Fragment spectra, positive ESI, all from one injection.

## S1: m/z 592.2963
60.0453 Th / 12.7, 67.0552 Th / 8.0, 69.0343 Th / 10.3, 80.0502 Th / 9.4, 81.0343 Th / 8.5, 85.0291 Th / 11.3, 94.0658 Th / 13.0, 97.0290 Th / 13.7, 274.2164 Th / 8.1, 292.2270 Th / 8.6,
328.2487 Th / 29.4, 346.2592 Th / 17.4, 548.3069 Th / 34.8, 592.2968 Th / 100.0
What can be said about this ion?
Best ion formula, uncertain: C27H46NO13+. (p = 0.78). CE 27.5.
Peak assignments: 592.2968 precursor; 548.3069 C26H46NO11+; 346.2592 C18H36NO5+; 328.2487 C18H34NO4+; 97.0290 C5H5O2+; 94.0658 C6H8N+; 85.0291 C4H5O2+; 81.0343 C5H5O+; 80.0502 C5H6N+; 69.0343 C4H5O+; 67.0552 C5H7+; 60.0453 C2H6NO+

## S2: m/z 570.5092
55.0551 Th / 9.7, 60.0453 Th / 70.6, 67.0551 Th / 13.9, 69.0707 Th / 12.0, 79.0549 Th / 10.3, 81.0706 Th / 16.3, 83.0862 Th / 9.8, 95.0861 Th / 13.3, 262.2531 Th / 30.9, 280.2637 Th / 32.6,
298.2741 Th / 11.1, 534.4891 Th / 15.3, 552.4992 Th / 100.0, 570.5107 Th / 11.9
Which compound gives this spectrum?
C34H68NO5+; most likely C34H67NO5 as [M+H]+. No structure assigned. (p = 0.98). CE 27.5.
Peak assignments: 570.5107 precursor; 552.4992 C34H66NO4+; 534.4891 C34H64NO3+; 298.2741 C18H36NO2+; 280.2637 C18H34NO+; 262.2531 C18H32N+; 95.0861 C7H11+; 83.0862 C6H11+; 81.0706 C6H9+; 79.0549 C6H7+; 69.0707 C5H9+; 67.0551 C5H7+; 60.0453 C2H6NO+; 55.0551 C4H7+

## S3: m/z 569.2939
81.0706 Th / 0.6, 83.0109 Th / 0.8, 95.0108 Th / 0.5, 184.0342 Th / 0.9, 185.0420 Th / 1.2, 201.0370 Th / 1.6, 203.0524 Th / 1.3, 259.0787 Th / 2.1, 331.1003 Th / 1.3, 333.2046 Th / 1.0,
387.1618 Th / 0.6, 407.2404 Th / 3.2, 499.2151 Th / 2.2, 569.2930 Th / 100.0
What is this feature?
Best ion formula, uncertain: C27H46NaO11+. (p = 0.61). CE 27.5.
Peak assignments: 569.2930 precursor; 499.2151 C22H36NaO11+; 407.2404 C21H36NaO6+; 333.2046 C18H30NaO4+; 331.1003 C12H20NaO9+; 259.0787 C9H16NaO7+; 203.0524 C6H12NaO6+; 201.0370 C6H10NaO6+; 185.0420 C6H10NaO5+; 95.0108 C3H4NaO2+; 83.0109 C2H4NaO2+; 81.0706 C6H9+

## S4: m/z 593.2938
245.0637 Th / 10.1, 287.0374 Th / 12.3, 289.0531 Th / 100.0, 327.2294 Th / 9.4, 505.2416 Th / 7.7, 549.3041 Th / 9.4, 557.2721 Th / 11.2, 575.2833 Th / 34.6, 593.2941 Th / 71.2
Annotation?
C29H46NaO11+; most likely C29H46O11 as [M+Na]+. No structure assigned. Class: Prenol lipids. (p = 0.88). CE 27.5.
Peak assignments: 593.2941 precursor; 575.2833 C29H44NaO10+; 549.3041 C28H46NaO9+; 505.2416 C25H38NaO9+; 327.2294 C20H32NaO2+; 289.0531 C9H14NaO9+; 287.0374 C9H12NaO9+; 245.0637 C8H14NaO7+

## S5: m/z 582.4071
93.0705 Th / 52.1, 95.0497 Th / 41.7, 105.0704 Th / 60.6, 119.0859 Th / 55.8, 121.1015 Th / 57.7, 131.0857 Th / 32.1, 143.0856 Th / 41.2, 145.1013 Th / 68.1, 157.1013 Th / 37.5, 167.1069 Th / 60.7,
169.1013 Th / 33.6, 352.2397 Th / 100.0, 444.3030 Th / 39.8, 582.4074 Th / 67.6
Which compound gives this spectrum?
Low-mass fragments fit 169.1013 C13H13+, 157.1013 C12H13+, 145.1013 C11H13+, 143.0856 C11H11+, 131.0857 C10H11+, 121.1015 C9H13+, 119.0859 C9H11+, 105.0704 C8H9+, 95.0497 C6H7O+, 93.0705 C7H9+. Formula candidates: C36H57NO3P+, score 0.12. CE 27.5.

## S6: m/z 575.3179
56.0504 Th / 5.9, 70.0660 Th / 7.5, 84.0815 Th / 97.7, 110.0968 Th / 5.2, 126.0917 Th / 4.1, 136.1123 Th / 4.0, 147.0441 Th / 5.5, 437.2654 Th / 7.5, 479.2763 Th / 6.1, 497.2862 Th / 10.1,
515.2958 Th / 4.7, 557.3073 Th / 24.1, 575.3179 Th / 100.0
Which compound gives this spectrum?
Formula candidates: C27H47N2O11+, score 0.73. The first would be C27H46N2O11 as [M+H]+. Assuming C27H47N2O11+: main product ions: 557.3073 C27H45N2O10+, 497.2862 C25H41N2O8+, 479.2763 C25H39N2O7+, 437.2654 C23H37N2O6+, 147.0441 C9H7O2+, 136.1123 C9H14N+, 126.0917 C7H12NO+, 110.0968 C7H12N+, 84.0815 C5H10N+, 70.0660 C4H8N+, 56.0504 C3H6N+. CE 27.5.

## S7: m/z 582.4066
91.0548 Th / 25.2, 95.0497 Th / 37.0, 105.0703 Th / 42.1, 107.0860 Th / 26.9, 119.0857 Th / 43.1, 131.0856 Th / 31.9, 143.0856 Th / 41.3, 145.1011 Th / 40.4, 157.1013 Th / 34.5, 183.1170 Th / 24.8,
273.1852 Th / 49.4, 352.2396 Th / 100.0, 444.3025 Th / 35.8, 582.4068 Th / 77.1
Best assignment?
Low-mass fragments fit 157.1013 C12H13+, 145.1011 C11H13+, 143.0856 C11H11+, 131.0856 C10H11+, 119.0857 C9H11+, 107.0860 C8H11+, 105.0703 C8H9+, 95.0497 C6H7O+, 91.0548 C7H7+. Commonly read as 91.0548 (benzyl or tropylium), though other structures fit. CE 27.5.

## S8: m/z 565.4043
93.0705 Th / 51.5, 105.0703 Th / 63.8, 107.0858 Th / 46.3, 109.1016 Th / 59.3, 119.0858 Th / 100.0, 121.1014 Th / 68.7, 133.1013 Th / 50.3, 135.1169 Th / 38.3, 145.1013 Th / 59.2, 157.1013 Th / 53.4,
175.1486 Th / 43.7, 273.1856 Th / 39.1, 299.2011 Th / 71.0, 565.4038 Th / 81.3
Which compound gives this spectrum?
[M+H]+ of C40H52O2; a weak lead is CC(C#CC1=C(C)CC(O)CC1(C)C)=CC=CC(C)=CC=CC=C(C)C=CC=C(C)C#CC1C(C)=CC(O)CC1(C)C or something close to it. Class: Prenol lipids. (p = 0.50). CE 27.5.
Candidates, with the chance of each: violaxanthin, CC(C=CC=C(C)C=CC12OC1(C)CC(O)CC2(C)C)=CC=CC=C(C)C=CC=C(C)C=CC12OC1(C)CC(O)CC2(C)C as [M+H-2H2O]+: 0.05; CC(C#CC1=C(C)CC(O)CC1(C)C)=CC=CC(C)=CC=CC=C(C)C=CC=C(C)C#CC1C(C)=CC(O)CC1(C)C as [M+H]+: 0.05; none of these: 0.90
Peak assignments: 565.4038 precursor; 299.2011 C20H27O2+; 273.1856 C18H25O2+; 175.1486 C13H19+; 157.1013 C12H13+; 145.1013 C11H13+; 135.1169 C10H15+; 133.1013 C10H13+; 121.1014 C9H13+; 119.0858 C9H11+; 109.1016 C8H13+; 107.0858 C8H11+; 105.0703 C8H9+; 93.0705 C7H9+

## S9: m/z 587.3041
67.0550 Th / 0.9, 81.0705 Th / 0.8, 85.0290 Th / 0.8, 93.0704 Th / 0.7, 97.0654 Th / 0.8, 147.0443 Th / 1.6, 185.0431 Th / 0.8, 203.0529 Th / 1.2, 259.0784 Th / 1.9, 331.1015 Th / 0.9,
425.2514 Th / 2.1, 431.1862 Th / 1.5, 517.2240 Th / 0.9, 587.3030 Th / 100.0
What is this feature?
Precursor loses C6H10O5 to 425.2514. Low-mass fragments fit 97.0654 C6H9O+, 93.0704 C7H9+, 85.0290 C4H5O2+, 81.0705 C6H9+. CE 27.5.

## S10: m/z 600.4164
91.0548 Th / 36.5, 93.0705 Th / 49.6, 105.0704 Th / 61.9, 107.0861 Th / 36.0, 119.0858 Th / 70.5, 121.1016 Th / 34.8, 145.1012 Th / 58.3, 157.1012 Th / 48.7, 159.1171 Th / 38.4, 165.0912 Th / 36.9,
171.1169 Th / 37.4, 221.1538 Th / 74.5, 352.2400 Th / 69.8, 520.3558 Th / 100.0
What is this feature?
Low-mass fragments fit 171.1169 C13H15+, 159.1171 C12H15+, 157.1012 C12H13+, 145.1012 C11H13+, 121.1016 C9H13+, 119.0858 C9H11+, 107.0861 C8H11+, 105.0704 C8H9+, 93.0705 C7H9+, 91.0548 C7H7+. Commonly read as 91.0548 (benzyl or tropylium), though other structures fit. CE 27.5.

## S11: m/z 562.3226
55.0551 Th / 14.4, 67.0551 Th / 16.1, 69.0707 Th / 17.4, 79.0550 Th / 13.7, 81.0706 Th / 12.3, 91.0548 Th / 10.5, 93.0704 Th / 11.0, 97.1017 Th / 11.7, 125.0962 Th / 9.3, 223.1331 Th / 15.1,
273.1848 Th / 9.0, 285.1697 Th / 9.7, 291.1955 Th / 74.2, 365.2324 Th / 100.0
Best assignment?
C27H48NO11+; most likely C27H44O11 as [M+NH4]+. No structure assigned. (p = 0.87). CE 27.5.
Peak assignments: 365.2324 C21H33O5+; 291.1955 C18H27O3+; 285.1697 C15H25O5+; 273.1848 C18H25O2+; 223.1331 C13H19O3+; 125.0962 C8H13O+; 97.1017 C7H13+; 93.0704 C7H9+; 91.0548 C7H7+; 81.0706 C6H9+; 79.0550 C6H7+; 69.0707 C5H9+; 67.0551 C5H7+; 55.0551 C4H7+

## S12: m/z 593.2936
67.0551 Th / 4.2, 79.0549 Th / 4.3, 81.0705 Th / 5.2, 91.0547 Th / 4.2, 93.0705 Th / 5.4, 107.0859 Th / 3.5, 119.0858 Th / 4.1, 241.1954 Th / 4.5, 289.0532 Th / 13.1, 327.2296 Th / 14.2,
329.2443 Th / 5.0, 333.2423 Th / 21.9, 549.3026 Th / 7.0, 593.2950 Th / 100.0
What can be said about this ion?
Best ion formula, uncertain: C29H46NaO11+. (p = 0.62). CE 27.5.
Peak assignments: 593.2950 precursor; 327.2296 C20H32NaO2+; 289.0532 C9H14NaO9+; 241.1954 C18H25+; 119.0858 C9H11+; 107.0859 C8H11+; 93.0705 C7H9+; 91.0547 C7H7+; 81.0705 C6H9+; 79.0549 C6H7+; 67.0551 C5H7+

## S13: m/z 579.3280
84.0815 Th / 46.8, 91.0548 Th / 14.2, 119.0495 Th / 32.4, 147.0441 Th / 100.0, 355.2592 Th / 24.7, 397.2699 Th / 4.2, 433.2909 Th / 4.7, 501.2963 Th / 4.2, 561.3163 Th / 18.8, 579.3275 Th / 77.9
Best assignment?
C30H47N2O9+; most likely C30H46N2O9 as [M+H]+. No structure assigned. (p = 0.78). CE 27.5.
Peak assignments: 579.3275 precursor; 501.2963 C28H41N2O6+; 433.2909 C21H41N2O7+; 397.2699 C21H37N2O5+; 355.2592 C19H35N2O4+; 147.0441 C9H7O2+; 119.0495 C8H7O+; 91.0548 C7H7+; 84.0815 C5H10N+

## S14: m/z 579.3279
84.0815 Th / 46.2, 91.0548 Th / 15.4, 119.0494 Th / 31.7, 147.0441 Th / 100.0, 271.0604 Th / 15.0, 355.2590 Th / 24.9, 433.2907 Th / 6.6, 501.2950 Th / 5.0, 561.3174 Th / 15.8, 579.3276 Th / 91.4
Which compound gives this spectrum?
C30H47N2O9+; most likely C30H46N2O9 as [M+H]+. No structure assigned. (p = 0.78). CE 27.5.
Peak assignments: 579.3276 precursor; 561.3174 C30H45N2O8+; 271.0604 C15H11O5+; 147.0441 C9H7O2+; 119.0494 C8H7O+; 91.0548 C7H7+; 84.0815 C5H10N+

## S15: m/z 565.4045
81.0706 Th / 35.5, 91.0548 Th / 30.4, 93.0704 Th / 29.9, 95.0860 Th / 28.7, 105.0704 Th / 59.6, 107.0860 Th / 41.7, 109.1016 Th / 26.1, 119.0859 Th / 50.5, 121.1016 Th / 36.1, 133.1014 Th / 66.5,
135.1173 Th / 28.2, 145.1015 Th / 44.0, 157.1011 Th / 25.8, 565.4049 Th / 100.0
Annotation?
[M+H]+ of C40H52O2; a weak lead is CC(C#CC1=C(C)CC(O)CC1(C)C)=CC=CC(C)=CC=CC=C(C)C=CC=C(C)C#CC1C(C)=CC(O)CC1(C)C or something close to it. Class: Prenol lipids. (p = 0.51). CE 27.5.
Candidates, with the chance of each: violaxanthin, CC(C=CC=C(C)C=CC12OC1(C)CC(O)CC2(C)C)=CC=CC=C(C)C=CC=C(C)C=CC12OC1(C)CC(O)CC2(C)C as [M+H-2H2O]+: 0.05; CC(C#CC1=C(C)CC(O)CC1(C)C)=CC=CC(C)=CC=CC=C(C)C=CC=C(C)C#CC1C(C)=CC(O)CC1(C)C as [M+H]+: 0.05; none of these: 0.90
Peak assignments: 565.4049 precursor; 157.1011 C12H13+; 145.1015 C11H13+; 135.1173 C10H15+; 133.1014 C10H13+; 121.1016 C9H13+; 119.0859 C9H11+; 109.1016 C8H13+; 107.0860 C8H11+; 105.0704 C8H9+; 95.0860 C7H11+; 93.0704 C7H9+; 91.0548 C7H7+; 81.0706 C6H9+

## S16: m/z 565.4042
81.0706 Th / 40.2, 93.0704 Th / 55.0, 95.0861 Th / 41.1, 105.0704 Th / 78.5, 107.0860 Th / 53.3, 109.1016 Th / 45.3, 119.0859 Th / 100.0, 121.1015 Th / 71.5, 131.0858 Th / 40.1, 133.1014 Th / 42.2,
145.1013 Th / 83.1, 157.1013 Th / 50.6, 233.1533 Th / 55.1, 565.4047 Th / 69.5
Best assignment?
[M+H]+ of C40H52O2; a weak lead is CC(C#CC1=C(C)CC(O)CC1(C)C)=CC=CC(C)=CC=CC=C(C)C=CC=C(C)C#CC1C(C)=CC(O)CC1(C)C or something close to it. Class: Prenol lipids. (p = 0.51). CE 27.5.
Candidates, with the chance of each: violaxanthin, CC(C=CC=C(C)C=CC12OC1(C)CC(O)CC2(C)C)=CC=CC=C(C)C=CC=C(C)C=CC12OC1(C)CC(O)CC2(C)C as [M+H-2H2O]+: 0.05; CC(C#CC1=C(C)CC(O)CC1(C)C)=CC=CC(C)=CC=CC=C(C)C=CC=C(C)C#CC1C(C)=CC(O)CC1(C)C as [M+H]+: 0.05; none of these: 0.90
Peak assignments: 565.4047 precursor; 157.1013 C12H13+; 145.1013 C11H13+; 133.1014 C10H13+; 131.0858 C10H11+; 121.1015 C9H13+; 119.0859 C9H11+; 109.1016 C8H13+; 107.0860 C8H11+; 105.0704 C8H9+; 95.0861 C7H11+; 93.0704 C7H9+; 81.0706 C6H9+

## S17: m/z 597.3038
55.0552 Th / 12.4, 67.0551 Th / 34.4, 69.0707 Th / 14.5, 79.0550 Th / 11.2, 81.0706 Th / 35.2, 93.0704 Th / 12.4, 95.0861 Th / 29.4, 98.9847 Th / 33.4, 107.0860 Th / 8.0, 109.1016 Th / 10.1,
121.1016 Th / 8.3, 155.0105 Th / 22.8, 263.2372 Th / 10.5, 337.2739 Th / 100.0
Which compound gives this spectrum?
A weak lead: LPI 18:2, C27H49O12P, [M+H]+. (p = 0.59). CE 27.5.
Peak assignments: 337.2739 C21H37O3+; 263.2372 C18H31O+; 155.0105 C3H8O5P+; 121.1016 C9H13+; 109.1016 C8H13+; 107.0860 C8H11+; 98.9847 H4O4P+; 95.0861 C7H11+; 93.0704 C7H9+; 81.0706 C6H9+; 79.0550 C6H7+; 69.0707 C5H9+; 67.0551 C5H7+; 55.0552 C4H7+

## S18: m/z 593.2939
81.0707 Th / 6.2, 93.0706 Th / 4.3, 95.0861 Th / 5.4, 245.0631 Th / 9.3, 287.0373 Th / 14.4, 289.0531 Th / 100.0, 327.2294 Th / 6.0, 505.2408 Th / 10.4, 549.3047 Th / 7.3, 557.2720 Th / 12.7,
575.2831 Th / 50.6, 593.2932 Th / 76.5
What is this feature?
C29H46NaO11+; most likely C29H46O11 as [M+Na]+. No structure assigned. Class: Prenol lipids. (p = 0.86). CE 27.5.
Peak assignments: 593.2932 precursor; 575.2831 C29H44NaO10+; 549.3047 C28H46NaO9+; 505.2408 C25H38NaO9+; 327.2294 C20H32NaO2+; 289.0531 C9H14NaO9+; 287.0373 C9H12NaO9+; 245.0631 C8H14NaO7+; 95.0861 C7H11+; 93.0706 C7H9+; 81.0707 C6H9+

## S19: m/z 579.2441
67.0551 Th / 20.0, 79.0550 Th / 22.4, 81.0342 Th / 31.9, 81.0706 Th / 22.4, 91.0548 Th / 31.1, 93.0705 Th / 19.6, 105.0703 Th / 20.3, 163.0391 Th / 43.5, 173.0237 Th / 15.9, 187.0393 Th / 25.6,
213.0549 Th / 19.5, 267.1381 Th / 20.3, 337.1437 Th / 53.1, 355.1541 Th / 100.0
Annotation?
Best ion formula, uncertain: C29H39O12+. (p = 0.76). CE 27.5.
Peak assignments: 355.1541 C21H23O5+; 337.1437 C21H21O4+; 267.1381 C18H19O2+; 213.0549 C13H9O3+; 187.0393 C11H7O3+; 163.0391 C9H7O3+; 105.0703 C8H9+; 93.0705 C7H9+; 91.0548 C7H7+; 81.0706 C6H9+; 81.0342 C5H5O+; 79.0550 C6H7+; 67.0551 C5H7+

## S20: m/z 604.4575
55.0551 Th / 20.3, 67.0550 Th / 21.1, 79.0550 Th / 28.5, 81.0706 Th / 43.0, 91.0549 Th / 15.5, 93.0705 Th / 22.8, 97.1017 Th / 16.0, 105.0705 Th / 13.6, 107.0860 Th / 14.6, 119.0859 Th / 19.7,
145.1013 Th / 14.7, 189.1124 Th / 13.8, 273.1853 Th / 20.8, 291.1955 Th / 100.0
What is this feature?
C36H62NO6+; most likely C36H58O6 as [M+NH4]+. No structure assigned. (p = 0.81). CE 27.5.
Peak assignments: 291.1955 C18H27O3+; 273.1853 C18H25O2+; 189.1124 C9H17O4+; 145.1013 C11H13+; 119.0859 C9H11+; 107.0860 C8H11+; 105.0705 C8H9+; 97.1017 C7H13+; 93.0705 C7H9+; 91.0549 C7H7+; 81.0706 C6H9+; 79.0550 C6H7+; 67.0550 C5H7+; 55.0551 C4H7+

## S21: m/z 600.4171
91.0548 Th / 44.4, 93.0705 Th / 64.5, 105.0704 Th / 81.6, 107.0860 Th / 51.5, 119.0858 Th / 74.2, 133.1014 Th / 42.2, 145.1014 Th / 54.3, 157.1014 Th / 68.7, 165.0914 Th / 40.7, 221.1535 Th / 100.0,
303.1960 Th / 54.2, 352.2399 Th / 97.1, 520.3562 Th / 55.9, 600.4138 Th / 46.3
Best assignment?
Low-mass fragments fit 157.1014 C12H13+, 145.1014 C11H13+, 133.1014 C10H13+, 119.0858 C9H11+, 107.0860 C8H11+, 105.0704 C8H9+, 93.0705 C7H9+, 91.0548 C7H7+. Commonly read as 91.0548 (benzyl or tropylium), though other structures fit. CE 27.5.

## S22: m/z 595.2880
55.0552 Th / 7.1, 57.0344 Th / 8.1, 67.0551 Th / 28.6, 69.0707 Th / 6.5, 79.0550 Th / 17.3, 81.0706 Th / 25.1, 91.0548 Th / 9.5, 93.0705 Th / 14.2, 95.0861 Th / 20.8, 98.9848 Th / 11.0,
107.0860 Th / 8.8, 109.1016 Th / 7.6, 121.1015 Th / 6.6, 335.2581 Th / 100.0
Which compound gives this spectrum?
A weak lead: LPI 18:3, C27H47O12P, [M+H]+. (p = 0.64). CE 27.5.
Peak assignments: 335.2581 C21H35O3+; 121.1015 C9H13+; 109.1016 C8H13+; 107.0860 C8H11+; 98.9848 H4O4P+; 95.0861 C7H11+; 93.0705 C7H9+; 91.0548 C7H7+; 81.0706 C6H9+; 79.0550 C6H7+; 69.0707 C5H9+; 67.0551 C5H7+; 57.0344 C3H5O+; 55.0552 C4H7+

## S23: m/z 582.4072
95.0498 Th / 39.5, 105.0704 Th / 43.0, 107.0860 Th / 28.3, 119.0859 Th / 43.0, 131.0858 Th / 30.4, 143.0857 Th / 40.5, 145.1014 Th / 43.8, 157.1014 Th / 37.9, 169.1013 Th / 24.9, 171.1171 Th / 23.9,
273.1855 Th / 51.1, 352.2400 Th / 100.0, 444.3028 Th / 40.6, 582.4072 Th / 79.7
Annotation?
Low-mass fragments fit 171.1171 C13H15+, 169.1013 C13H13+, 157.1014 C12H13+, 145.1014 C11H13+, 143.0857 C11H11+, 131.0858 C10H11+, 119.0859 C9H11+, 107.0860 C8H11+, 105.0704 C8H9+, 95.0498 C6H7O+. Formula candidates: C36H57NO3P+, score 0.11. CE 27.5.

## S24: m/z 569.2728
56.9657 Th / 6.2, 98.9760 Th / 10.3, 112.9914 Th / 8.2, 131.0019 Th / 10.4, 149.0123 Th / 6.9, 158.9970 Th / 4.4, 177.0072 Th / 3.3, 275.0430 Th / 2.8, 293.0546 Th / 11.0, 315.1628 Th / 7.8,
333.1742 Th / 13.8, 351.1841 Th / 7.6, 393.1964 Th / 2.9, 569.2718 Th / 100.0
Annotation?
Unknown. CE 27.5.

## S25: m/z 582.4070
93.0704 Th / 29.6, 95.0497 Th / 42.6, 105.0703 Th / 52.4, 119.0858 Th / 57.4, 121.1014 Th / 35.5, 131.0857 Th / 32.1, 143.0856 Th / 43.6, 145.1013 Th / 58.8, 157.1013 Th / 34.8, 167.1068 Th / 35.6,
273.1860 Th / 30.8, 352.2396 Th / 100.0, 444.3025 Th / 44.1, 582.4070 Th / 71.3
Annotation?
Low-mass fragments fit 157.1013 C12H13+, 145.1013 C11H13+, 143.0856 C11H11+, 131.0857 C10H11+, 121.1014 C9H13+, 119.0858 C9H11+, 105.0703 C8H9+, 95.0497 C6H7O+, 93.0704 C7H9+. CE 27.5.

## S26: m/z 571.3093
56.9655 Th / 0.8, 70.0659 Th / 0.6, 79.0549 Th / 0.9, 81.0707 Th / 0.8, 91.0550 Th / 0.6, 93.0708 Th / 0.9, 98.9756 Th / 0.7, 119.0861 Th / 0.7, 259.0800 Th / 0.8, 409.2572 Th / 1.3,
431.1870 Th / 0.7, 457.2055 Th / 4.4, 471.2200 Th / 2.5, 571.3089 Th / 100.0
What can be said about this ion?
Precursor loses C6H10O5 to 409.2572. Low-mass fragments fit 119.0861 C9H11+, 91.0550 C7H7+, 79.0549 C6H7+. CE 27.5.

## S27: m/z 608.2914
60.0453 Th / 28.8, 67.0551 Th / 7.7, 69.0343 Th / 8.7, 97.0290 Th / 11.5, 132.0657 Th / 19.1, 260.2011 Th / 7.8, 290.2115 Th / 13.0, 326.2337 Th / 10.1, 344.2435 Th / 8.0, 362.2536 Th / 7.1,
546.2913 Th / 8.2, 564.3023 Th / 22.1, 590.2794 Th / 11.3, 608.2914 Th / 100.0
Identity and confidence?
C27H46NO14+; most likely C27H45NO14 as [M+H]+. No structure assigned. (p = 0.81). CE 27.5.
Peak assignments: 608.2914 precursor; 564.3023 C26H46NO12+; 546.2913 C26H44NO11+; 344.2435 C18H34NO5+; 326.2337 C18H32NO4+; 290.2115 C18H28NO2+; 260.2011 C17H26NO+; 132.0657 C5H10NO3+; 97.0290 C5H5O2+; 69.0343 C4H5O+; 67.0551 C5H7+; 60.0453 C2H6NO+

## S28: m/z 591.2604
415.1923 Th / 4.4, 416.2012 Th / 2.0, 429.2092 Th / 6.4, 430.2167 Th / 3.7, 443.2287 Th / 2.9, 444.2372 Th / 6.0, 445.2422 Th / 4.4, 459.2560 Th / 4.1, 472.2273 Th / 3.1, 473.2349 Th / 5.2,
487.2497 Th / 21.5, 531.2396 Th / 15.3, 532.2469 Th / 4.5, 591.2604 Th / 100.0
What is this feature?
Best ion formula, uncertain: C35H35N4O5+. (p = 0.56). CE 27.5.
Candidates for C35H34N4O5 [M+H]+, with the chance of each: C=CC1=C(C)C2=NC1=CC1=NC(=Cc3[nH]c(c(=C(O)CC(=O)OC)c3C)=CC3=NC(=C2)C(C)=C3CCC(=O)O)C(C=C)=C1C: 0.07; C=Cc1c(C)c2cc3nc(c4c5nc(cc6[nH]c(cc1[nH]2)c(C)c6CC)C(C)=C5C(=O)OC(=O)C4)C1(CC1CC(=O)O)C3C: 0.05; none of these: 0.88
Peak assignments: 591.2604 precursor; 532.2469 C33H32N4O3+•; 531.2396 C33H31N4O3+; 459.2560 C31H31N4+; 445.2422 C32H31NO+•; 429.2092 C29H25N4+

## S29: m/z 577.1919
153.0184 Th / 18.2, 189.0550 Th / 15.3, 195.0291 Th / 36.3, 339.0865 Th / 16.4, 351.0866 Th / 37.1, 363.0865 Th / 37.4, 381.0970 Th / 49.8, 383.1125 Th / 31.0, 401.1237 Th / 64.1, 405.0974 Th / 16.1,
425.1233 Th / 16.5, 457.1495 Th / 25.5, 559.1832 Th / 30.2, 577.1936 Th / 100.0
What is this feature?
Precursor loses H2O to 559.1832. CE 27.5.

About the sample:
Study organism: Broussonetia papyrifera
MS platform: Q Exactive
Title: Reference metabolome of Broussonetia papyrifera, several tissues, redundant spectra removed
